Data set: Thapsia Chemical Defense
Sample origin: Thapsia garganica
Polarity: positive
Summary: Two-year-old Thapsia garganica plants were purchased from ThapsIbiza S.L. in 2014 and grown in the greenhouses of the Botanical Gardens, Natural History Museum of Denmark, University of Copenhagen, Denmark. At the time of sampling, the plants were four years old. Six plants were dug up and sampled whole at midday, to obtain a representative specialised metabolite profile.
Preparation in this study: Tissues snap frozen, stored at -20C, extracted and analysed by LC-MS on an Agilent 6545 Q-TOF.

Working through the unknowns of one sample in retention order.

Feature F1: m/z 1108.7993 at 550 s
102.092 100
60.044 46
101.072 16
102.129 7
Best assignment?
Low-mass fragments fit 102.092 C5H12NO+, 101.072 C4H9N2O+, 60.044 C2H6NO+.

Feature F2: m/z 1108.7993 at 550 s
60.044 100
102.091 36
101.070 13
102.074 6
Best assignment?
Low-mass fragments fit 101.070 C4H9N2O+, 60.044 C2H6NO+.

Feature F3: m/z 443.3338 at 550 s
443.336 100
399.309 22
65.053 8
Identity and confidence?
Best ion formula, uncertain: C23H48NaO6+. This scan alone may not settle the call.

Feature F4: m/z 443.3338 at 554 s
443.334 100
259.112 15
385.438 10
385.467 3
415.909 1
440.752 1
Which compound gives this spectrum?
Best ion formula, uncertain: C23H48NaO6+. This scan alone may not settle the call.

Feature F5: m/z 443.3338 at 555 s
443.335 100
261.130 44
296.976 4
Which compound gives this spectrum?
Best ion formula, uncertain: C23H48NaO6+. (p = 0.71).
Chance of each structure for C23H48O6 [M+Na]+: 2-[2-[2-[2-(2-tridecoxyethoxy)ethoxy]ethoxy]ethoxy]ethanol, CCCCCCCCCCCCCOCCOCCOCCOCCOCCO, p=0.28 | CC(C)CCCCCCCCCCOCCOCCOCCOCCOCCO, p=0.04 | other, p=0.68
Annotated peaks: m/z 261.130 C10H22NaO6+ (C13H26 lost) | m/z 443.335 C23H48NaO6+ (precursor)

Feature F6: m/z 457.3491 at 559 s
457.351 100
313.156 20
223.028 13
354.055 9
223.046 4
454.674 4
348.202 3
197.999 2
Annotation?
Best ion formula, uncertain: C24H50NaO6+. This scan alone may not settle the call.

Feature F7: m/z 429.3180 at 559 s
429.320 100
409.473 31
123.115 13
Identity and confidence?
Best ion formula, uncertain: C22H46NaO6+. This scan alone may not settle the call.

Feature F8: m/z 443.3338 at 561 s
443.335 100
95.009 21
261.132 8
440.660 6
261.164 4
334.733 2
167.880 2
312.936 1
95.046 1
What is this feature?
Best ion formula, uncertain: C23H48NaO6+. This scan alone may not settle the call. (p = 0.83).
Chance of each structure for C23H48O6 [M+Na]+: 2-[2-[2-[2-(2-tridecoxyethoxy)ethoxy]ethoxy]ethoxy]ethanol, CCCCCCCCCCCCCOCCOCCOCCOCCOCCO, p=0.19 | CCCCCCCCC(CCCC)OCCOCCOCCOCCOCCO, p=0.04 | CCCCCCCC(CCCCC)OCCOCCOCCOCCOCCO, p=0.03 | CCCCCCCCCC(CCC)OCCOCCOCCOCCOCCO, p=0.03 | other, p=0.71
Annotated peaks: m/z 95.046 C4H8NaO+ | m/z 261.132 C10H22NaO6+ (C13H26 lost) | m/z 443.335 C23H48NaO6+ (precursor)
